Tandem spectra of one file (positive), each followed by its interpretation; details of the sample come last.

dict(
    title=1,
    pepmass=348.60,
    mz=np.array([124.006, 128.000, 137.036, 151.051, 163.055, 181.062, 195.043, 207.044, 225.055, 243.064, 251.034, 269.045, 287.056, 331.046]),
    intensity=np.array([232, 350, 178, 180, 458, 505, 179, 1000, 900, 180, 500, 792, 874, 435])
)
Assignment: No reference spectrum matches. No formula scored well. Retention 196 s.

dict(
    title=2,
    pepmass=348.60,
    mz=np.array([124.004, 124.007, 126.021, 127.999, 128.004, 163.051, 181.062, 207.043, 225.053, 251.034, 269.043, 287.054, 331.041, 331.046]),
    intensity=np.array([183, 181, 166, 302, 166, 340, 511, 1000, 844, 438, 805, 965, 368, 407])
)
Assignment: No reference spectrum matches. No formula scored well. Retention 195 s.

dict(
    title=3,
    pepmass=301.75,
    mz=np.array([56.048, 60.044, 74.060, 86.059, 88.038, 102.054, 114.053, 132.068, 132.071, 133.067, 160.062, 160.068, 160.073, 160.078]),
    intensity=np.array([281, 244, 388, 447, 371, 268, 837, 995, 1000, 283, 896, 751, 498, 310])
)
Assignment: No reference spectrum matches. No formula scored well. By mass alone: 74.060 C3H8NO+. Retention 194 s.

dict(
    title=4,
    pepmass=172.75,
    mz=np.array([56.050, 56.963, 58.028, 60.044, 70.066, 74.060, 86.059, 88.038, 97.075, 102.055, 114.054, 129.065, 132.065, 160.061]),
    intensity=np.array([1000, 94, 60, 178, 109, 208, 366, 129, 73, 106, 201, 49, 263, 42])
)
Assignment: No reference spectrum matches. No formula scored well. Retention 196 s.

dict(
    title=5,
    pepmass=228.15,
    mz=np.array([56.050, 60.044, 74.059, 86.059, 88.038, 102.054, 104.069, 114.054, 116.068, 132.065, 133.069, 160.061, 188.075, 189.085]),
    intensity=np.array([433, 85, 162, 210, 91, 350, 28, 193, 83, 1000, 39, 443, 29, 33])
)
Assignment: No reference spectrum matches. No formula scored well. By mass alone: 56.050 C3H6N+. Retention 195 s.

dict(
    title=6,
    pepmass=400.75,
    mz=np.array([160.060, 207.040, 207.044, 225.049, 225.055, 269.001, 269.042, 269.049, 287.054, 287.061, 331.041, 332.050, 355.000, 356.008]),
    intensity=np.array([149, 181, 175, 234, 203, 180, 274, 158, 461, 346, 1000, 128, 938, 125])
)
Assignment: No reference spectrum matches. No formula scored well. By mass alone: 160.060 C6H10NO4+. Retention 194 s.

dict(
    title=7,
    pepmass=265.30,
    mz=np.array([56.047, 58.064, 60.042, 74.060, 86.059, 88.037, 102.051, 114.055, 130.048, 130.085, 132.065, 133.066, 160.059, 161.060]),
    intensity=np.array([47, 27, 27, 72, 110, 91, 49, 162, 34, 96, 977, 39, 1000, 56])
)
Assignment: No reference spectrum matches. No formula scored well. Retention 194 s.

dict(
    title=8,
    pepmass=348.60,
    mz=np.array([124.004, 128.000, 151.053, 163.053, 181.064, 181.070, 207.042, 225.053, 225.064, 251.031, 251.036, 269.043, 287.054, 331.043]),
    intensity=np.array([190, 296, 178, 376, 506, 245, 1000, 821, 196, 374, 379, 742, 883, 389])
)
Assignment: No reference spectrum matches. No formula scored well. Retention 196 s.

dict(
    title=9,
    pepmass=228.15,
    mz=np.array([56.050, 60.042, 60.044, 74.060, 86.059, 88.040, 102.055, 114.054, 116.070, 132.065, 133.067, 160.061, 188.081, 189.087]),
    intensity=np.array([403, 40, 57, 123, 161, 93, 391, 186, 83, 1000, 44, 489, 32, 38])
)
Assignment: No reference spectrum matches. No formula scored well. By mass alone: 56.050 C3H6N+. Retention 196 s.

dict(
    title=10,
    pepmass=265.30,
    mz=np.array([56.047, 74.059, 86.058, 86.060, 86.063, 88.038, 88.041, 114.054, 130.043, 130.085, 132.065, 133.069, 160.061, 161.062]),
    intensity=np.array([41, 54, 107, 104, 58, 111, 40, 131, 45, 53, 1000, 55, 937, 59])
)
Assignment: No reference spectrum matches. No formula scored well. Retention 195 s.

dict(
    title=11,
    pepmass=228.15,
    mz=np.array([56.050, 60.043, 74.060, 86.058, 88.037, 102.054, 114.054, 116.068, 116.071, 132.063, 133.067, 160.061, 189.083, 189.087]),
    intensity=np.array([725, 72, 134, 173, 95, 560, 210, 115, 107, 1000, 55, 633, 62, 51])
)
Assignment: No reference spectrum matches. No formula scored well. By mass alone: 56.050 C3H6N+. Retention 195 s.

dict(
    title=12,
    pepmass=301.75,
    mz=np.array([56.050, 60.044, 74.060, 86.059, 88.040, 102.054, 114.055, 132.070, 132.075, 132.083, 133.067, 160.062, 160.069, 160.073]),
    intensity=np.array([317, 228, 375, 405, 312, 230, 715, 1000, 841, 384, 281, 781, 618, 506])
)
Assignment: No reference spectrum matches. No formula scored well. By mass alone: 88.040 C3H6NO2+, 74.060 C3H8NO+, 56.050 C3H6N+. Retention 196 s.

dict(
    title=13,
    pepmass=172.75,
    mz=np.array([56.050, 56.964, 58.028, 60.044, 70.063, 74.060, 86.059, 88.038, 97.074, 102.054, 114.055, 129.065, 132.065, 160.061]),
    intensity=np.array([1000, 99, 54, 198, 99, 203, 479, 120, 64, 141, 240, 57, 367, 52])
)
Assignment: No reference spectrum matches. No formula scored well. Retention 195 s.

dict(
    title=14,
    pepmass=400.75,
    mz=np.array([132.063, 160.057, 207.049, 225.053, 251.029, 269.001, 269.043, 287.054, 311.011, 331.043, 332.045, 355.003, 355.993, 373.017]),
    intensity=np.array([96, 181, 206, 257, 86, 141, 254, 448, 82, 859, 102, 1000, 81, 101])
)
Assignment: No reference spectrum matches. No formula scored well. Retention 194 s.

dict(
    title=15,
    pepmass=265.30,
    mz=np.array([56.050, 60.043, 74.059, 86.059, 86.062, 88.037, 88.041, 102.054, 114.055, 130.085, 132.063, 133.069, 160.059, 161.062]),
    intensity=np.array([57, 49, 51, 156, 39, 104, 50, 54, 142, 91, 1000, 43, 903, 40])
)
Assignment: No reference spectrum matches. No formula scored well. By mass alone: 56.050 C3H6N+. Retention 195 s.

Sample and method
Organism listed for the study: Water
Material: drinking water passive sampler extract
Method: in-house method, reversed-phase LC-HRMS
Accession: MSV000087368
